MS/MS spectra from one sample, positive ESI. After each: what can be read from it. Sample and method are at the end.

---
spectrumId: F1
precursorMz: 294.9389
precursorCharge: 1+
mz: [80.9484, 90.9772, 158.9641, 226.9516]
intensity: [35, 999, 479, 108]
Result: Reads as inorganic or metal-containing ion. Retention 0.6 min.

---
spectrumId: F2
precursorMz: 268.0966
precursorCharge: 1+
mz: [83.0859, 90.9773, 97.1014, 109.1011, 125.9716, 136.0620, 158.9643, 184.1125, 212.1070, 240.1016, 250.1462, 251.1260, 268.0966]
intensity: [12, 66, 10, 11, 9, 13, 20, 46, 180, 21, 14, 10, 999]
ann: [null, null, null, null, null, null, null, "C13H14N+ loss of C3O3", "C14H14NO+ loss of C2O2", "C15H14NO2+ loss of CO", null, null, "C16H14NO3+ precursor"]
Result: The ion is C16H14NO3+. Likely class: Coumarins and derivatives. Retention 5.6 min.
Ranked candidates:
- 30% Coumarin 343, O=C(O)c1cc2cc3c4c(c2oc1=O)CCCN4CCC3 as [M+H-H2O]+
- 4% Cc1cc(=O)oc2c1c(=O)n1c3c(cccc23)CCC1 as [M+H]+
- 66% something else

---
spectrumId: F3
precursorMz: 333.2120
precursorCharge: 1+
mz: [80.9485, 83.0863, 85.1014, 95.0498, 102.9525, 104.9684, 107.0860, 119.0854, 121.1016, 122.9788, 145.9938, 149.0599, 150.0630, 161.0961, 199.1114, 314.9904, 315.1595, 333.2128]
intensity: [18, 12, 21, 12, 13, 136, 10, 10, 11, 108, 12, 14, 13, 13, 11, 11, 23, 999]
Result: Fragments with one fitting formula: 121.1016 C9H13+, 119.0854 C9H11+, 107.0860 C8H11+, 95.0498 C6H7O+, 85.1014 C6H13+, 83.0863 C6H11+. Retention 5.7 min.

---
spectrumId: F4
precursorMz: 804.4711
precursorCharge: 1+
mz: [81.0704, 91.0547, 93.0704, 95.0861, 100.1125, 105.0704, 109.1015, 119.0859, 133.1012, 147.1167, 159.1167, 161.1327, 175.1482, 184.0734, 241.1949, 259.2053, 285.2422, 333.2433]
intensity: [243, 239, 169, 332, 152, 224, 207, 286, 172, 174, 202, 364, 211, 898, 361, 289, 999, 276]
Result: Fragments with one fitting formula: 161.1327 C12H17+, 159.1167 C12H15+, 147.1167 C11H15+, 133.1012 C10H13+, 119.0859 C9H11+, 109.1015 C8H13+, 105.0704 C8H9+, 100.1125 C6H14N+, 95.0861 C7H11+, 93.0704 C7H9+, 91.0547 C7H7+, 81.0704 C6H9+. Commonly read as 91.0547 (benzyl or tropylium), though other structures fit. Retention 5.7 min.

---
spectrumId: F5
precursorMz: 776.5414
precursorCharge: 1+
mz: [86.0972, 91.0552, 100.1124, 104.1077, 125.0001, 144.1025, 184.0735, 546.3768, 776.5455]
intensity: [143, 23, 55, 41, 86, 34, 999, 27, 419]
ann: ["C5H12N+", null, "C6H14N+", "C5H14NO+", "C2H6O4P+", null, "C5H15NO4P+", null, "C41H79NO10P+ precursor"]
Result: Tentative composition C41H79NO10P+. Likely class: Glycerophospholipids. Retention 5.8 min.

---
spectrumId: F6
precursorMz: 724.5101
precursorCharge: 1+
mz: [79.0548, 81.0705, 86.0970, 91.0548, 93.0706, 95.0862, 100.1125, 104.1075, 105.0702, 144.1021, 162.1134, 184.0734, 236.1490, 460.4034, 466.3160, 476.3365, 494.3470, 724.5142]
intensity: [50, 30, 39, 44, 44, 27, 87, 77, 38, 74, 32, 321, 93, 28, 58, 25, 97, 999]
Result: Fragments with one fitting formula: 105.0702 C8H9+, 104.1075 C5H14NO+, 100.1125 C6H14N+, 95.0862 C7H11+, 93.0706 C7H9+, 91.0548 C7H7+, 86.0970 C5H12N+, 81.0705 C6H9+, 79.0548 C6H7+. Commonly read as 104.1075 (choline), though other structures fit. Retention 5.9 min.

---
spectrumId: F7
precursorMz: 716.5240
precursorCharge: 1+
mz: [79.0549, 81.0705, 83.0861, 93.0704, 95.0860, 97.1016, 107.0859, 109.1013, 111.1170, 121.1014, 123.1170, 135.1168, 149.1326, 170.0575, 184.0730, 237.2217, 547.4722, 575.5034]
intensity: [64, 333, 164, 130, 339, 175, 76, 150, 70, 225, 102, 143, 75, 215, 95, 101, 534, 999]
ann: ["C6H7+", "C6H9+", "C6H11+", "C7H9+", "C7H11+", "C7H13+", "C8H11+", "C8H13+", "C8H15+", "C9H13+", "C9H15+", "C10H15+", "C11H17+", "C4H13NO4P+", "C5H15NO4P+", "C16H29O+", "C35H63O4+", "C37H67O4+"]
Result: Tentative composition C39H75NO8P+. Likely class: Glycerophospholipids. Retention 6.0 min.

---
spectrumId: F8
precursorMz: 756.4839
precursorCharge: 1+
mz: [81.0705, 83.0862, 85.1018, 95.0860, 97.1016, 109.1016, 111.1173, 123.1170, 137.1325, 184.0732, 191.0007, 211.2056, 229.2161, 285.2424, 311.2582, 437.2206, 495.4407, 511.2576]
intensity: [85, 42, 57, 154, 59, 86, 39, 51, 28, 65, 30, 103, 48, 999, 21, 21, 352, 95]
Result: Fragments with one fitting formula: 123.1170 C9H15+, 109.1016 C8H13+, 97.1016 C7H13+, 95.0860 C7H11+, 85.1018 C6H13+, 81.0705 C6H9+. Tentative formulas, best first: C40H71NO10P+, score 0.21. Retention 6.0 min.

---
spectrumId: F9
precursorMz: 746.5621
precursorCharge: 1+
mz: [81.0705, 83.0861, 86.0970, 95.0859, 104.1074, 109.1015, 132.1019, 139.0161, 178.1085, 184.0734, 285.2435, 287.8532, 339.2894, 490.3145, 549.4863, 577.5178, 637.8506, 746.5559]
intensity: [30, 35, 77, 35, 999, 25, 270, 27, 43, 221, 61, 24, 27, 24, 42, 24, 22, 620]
ann: [null, null, "C5H12N+", null, "C5H14NO+", null, "C6H14NO2+", null, "C7H16NO4+", "C9H12O4+•", "C17H33O3+", null, null, null, "C35H65O4+", null, null, "C44H76NO8+ precursor"]
Result: Likely formula C44H75NO8 ([M+H]+, ion C44H76NO8+). Likely class: Glycerolipids. Retention 6.1 min.

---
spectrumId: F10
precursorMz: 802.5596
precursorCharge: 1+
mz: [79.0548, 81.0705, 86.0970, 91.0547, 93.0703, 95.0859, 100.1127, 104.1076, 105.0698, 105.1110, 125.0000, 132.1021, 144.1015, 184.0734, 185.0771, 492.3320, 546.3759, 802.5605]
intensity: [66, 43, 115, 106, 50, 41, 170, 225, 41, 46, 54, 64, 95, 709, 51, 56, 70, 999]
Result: Fragments with one fitting formula: 105.0698 C8H9+, 104.1076 C5H14NO+, 100.1127 C6H14N+, 95.0859 C7H11+, 93.0703 C7H9+, 91.0547 C7H7+, 86.0970 C5H12N+, 81.0705 C6H9+, 79.0548 C6H7+. Commonly read as 104.1076 (choline), though other structures fit. Retention 6.2 min.

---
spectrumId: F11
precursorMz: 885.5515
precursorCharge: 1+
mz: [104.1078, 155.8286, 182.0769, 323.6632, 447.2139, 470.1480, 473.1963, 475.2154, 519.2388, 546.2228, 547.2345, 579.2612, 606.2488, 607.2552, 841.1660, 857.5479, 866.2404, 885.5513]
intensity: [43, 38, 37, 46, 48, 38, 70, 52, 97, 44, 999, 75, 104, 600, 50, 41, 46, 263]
ann: ["C5H14NO+", null, null, null, "C35H27+", null, null, null, "C32H31N4O3+", null, "C33H31N4O4+", "C34H35N4O5+", "C35H34N4O6+•", "C35H35N4O6+", null, null, null, "C55H73N4O6+ precursor"]
Result: Tentatively Pheophytin-b, C=Cc1c(C)c2cc3nc(c4c5[nH]c(cc6nc(cc1[nH]2)C(C=O)=C6CC)c(C)c5C(=O)C4C(=O)OC)C(CCC(=O)OCC=C(C)CCCC(C)CCCC(C)CCCC(C)C)C3C or a related isomer (C55H72N4O6, [M+H]+). Likely class: Tetrapyrroles and derivatives. Retention 6.4 min.
Ranked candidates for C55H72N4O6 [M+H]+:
- 64% Pheophytin-b, C=Cc1c(C)c2cc3nc(c4c5[nH]c(cc6nc(cc1[nH]2)C(C=O)=C6CC)c(C)c5C(=O)C4C(=O)OC)C(CCC(=O)OCC=C(C)CCCC(C)CCCC(C)CCCC(C)C)C3C
- 36% something else

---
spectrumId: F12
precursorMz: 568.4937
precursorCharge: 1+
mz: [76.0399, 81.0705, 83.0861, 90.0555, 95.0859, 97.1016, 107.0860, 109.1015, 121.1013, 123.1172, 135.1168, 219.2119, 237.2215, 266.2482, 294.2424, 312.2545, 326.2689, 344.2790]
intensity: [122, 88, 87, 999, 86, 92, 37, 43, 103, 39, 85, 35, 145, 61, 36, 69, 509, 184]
ann: ["C2H6NO2+", "C6H9+", "C6H11+", "C3H8NO2+", "C7H11+", "C7H13+", null, "C8H13+", "C9H13+", null, "C10H15+", null, "C16H29O+", "C17H32NO+", null, "C18H34NO3+", "C19H36NO3+", "C19H38NO4+"]
Result: Likely formula C34H65NO5 ([M+H]+, ion C34H66NO5+). Likely class: Carboxylic acids and derivatives. Retention 6.7 min.
Ranked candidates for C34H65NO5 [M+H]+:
- 8% COC(=O)CNC(=O)CC(CCCCCCCCCCC(C)C)OC(=O)CCCCCCCCCCCC(C)C (in silico)
- 7% CCCCCCCCCCCCCC(CC(=O)NCC(=O)OC)OC(=O)CCCCCCCCCCCC(C)C (in silico)
- 85% something else

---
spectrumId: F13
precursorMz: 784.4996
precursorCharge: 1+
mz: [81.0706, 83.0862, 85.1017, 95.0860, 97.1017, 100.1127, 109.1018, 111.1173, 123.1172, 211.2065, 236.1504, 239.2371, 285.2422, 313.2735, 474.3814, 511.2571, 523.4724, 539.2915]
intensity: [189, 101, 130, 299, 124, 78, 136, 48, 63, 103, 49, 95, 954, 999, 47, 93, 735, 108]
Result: Fragments with one fitting formula: 123.1172 C9H15+, 109.1018 C8H13+, 100.1127 C6H14N+, 97.1017 C7H13+, 95.0860 C7H11+, 85.1017 C6H13+, 83.0862 C6H11+, 81.0706 C6H9+. Retention 7.0 min.

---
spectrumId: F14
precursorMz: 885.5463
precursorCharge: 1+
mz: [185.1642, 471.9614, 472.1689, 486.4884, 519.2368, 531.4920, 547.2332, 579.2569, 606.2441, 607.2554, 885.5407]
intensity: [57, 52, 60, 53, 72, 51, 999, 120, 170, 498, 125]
ann: [null, null, null, null, null, null, "C33H31N4O4+", null, null, "C35H35N4O6+", null]
Result: Tentatively Pheophytin-b, C=Cc1c(C)c2cc3nc(c4c5[nH]c(cc6nc(cc1[nH]2)C(C=O)=C6CC)c(C)c5C(=O)C4C(=O)OC)C(CCC(=O)OCC=C(C)CCCC(C)CCCC(C)CCCC(C)C)C3C or a related isomer (C55H72N4O6, [M+H]+). Likely class: Tetrapyrroles and derivatives. Retention 7.2 min.
Ranked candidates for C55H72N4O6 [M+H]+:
- 65% Pheophytin-b, C=Cc1c(C)c2cc3nc(c4c5[nH]c(cc6nc(cc1[nH]2)C(C=O)=C6CC)c(C)c5C(=O)C4C(=O)OC)C(CCC(=O)OCC=C(C)CCCC(C)CCCC(C)CCCC(C)C)C3C
- 35% something else

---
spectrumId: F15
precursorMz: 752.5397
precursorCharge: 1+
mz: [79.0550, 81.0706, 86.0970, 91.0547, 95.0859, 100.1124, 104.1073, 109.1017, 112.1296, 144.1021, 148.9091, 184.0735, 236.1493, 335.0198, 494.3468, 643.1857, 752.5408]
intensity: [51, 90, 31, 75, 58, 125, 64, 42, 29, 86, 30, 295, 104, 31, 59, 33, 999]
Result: Fragments with one fitting formula: 109.1017 C8H13+, 104.1073 C5H14NO+, 100.1124 C6H14N+, 95.0859 C7H11+, 91.0547 C7H7+, 86.0970 C5H12N+, 81.0706 C6H9+, 79.0550 C6H7+. Commonly read as 104.1073 (choline), 91.0547 (benzyl or tropylium), though other structures fit. Tentative formulas, best first: C39H79NO10P+, score 0.22. Retention 7.2 min.

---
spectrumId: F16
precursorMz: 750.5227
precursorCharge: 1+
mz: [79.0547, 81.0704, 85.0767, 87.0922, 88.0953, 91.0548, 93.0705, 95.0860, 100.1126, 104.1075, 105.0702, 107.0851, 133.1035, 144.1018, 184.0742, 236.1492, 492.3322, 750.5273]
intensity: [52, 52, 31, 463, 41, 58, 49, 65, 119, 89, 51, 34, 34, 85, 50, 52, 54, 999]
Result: Fragments with one fitting formula: 105.0702 C8H9+, 104.1075 C5H14NO+, 100.1126 C6H14N+, 95.0860 C7H11+, 93.0705 C7H9+, 91.0548 C7H7+, 87.0922 C4H11N2+, 85.0767 C4H9N2+, 81.0704 C6H9+, 79.0547 C6H7+. Commonly read as 104.1075 (choline), though other structures fit. Retention 7.3 min.

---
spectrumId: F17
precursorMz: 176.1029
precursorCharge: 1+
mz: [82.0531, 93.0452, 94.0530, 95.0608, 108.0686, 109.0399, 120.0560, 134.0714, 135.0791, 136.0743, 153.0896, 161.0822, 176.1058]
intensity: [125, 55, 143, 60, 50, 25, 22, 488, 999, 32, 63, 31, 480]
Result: No confident match or formula. Retention 7.3 min.

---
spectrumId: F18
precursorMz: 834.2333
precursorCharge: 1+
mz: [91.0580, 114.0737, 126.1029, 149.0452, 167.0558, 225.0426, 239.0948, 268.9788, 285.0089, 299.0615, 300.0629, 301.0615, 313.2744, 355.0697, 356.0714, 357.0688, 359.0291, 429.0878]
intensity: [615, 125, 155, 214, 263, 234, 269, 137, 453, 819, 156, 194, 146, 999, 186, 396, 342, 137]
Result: Unassigned. Retention 7.4 min.

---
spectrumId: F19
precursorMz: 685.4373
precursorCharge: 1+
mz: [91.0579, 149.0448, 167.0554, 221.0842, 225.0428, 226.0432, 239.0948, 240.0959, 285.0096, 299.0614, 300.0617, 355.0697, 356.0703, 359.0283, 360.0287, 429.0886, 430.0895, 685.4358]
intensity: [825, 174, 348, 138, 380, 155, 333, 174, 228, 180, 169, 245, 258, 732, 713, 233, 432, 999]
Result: The ion is C42H63NaO4P+. Another ion of the same compound would help confirm this. Retention 7.5 min.

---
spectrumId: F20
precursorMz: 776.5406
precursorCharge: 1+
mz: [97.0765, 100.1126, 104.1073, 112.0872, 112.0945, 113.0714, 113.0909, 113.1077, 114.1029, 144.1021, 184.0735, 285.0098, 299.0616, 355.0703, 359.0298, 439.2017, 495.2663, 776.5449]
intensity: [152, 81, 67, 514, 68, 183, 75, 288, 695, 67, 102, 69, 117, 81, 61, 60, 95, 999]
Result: Fragments with one fitting formula: 113.1077 C6H13N2+, 113.0714 C5H9N2O+, 104.1073 C5H14NO+, 100.1126 C6H14N+, 97.0765 C5H9N2+. Retention 7.5 min.

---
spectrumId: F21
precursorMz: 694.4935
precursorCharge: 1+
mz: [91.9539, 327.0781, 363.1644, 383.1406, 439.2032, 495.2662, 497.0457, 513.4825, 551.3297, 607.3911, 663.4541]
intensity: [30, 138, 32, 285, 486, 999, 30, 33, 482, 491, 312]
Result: Neutral losses: CH5N to 663.4541. Tentative formulas, best first: C36H72NO9S+, score 0.11. Retention 7.6 min.

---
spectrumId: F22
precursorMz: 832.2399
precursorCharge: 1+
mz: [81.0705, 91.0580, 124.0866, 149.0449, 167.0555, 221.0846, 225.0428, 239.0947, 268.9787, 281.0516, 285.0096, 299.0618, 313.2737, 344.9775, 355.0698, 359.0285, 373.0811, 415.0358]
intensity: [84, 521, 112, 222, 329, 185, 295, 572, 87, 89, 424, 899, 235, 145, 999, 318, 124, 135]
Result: Reads as siloxane background ion. Retention 7.6 min.

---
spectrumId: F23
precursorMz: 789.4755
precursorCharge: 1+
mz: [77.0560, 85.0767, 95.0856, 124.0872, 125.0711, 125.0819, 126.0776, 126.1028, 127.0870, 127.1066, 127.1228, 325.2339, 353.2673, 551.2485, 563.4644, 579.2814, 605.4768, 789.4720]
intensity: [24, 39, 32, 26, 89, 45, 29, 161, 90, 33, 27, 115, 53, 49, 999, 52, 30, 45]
ann: [null, null, null, null, null, null, null, null, null, null, null, "C17H34NaO4+", "C19H38NaO4+", "C23H44NaO11S+", null, "C25H48NaO11S+", null, null]
Result: A weak lead: SQDG 30:0, C39H74O12S, [M+Na]+. Another ion of the same compound would help confirm this. Retention 7.7 min.

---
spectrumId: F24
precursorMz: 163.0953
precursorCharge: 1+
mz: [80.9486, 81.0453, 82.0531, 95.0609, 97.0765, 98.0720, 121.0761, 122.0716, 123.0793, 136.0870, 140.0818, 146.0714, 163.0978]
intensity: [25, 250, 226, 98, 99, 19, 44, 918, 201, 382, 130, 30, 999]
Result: Fragments with one fitting formula: 97.0765 C5H9N2+, 95.0609 C5H7N2+, 81.0453 C4H5N2+. Retention 7.8 min.

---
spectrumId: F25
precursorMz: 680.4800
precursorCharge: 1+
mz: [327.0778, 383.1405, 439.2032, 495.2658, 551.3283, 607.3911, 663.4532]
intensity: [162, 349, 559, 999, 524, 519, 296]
ann: ["C18H16O4P+", "C22H24O4P+", "C26H32O4P+", "C30H40O4P+", "C34H48O4P+", "C38H56O4P+ loss of C4H11N", "C42H64O4P+ loss of NH3"]
Result: Likely Tris(2,4-di-tert-butylphenyl)phosphate, CC(C)(C)c1ccc(OP(=O)(Oc2ccc(C(C)(C)C)cc2C(C)(C)C)Oc2ccc(C(C)(C)C)cc2C(C)(C)C)c(C(C)(C)C)c1 (C42H63O4P, [M+NH4]+). Likely class: Organic phosphoric acids and derivatives. Retention 7.9 min.
Ranked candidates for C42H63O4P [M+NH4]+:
- 84% Tris(2,4-di-tert-butylphenyl)phosphate, CC(C)(C)c1ccc(OP(=O)(Oc2ccc(C(C)(C)C)cc2C(C)(C)C)Oc2ccc(C(C)(C)C)cc2C(C)(C)C)c(C(C)(C)C)c1
- 16% something else

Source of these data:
Acquired on: Q Exactive
Run type: blank
Title: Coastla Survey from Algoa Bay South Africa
